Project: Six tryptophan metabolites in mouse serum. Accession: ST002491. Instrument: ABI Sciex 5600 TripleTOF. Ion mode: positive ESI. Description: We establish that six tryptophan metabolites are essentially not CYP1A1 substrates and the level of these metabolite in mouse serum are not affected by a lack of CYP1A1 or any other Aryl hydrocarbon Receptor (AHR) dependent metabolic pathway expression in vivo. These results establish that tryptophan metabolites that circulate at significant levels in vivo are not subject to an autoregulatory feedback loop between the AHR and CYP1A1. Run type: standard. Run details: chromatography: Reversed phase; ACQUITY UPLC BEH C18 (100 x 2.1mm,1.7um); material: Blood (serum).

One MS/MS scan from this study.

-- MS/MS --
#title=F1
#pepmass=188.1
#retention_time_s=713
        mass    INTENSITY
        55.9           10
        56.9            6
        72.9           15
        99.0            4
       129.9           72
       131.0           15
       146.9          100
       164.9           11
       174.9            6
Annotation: Reads as inorganic or metal-containing ion. This scan alone may not settle the call.
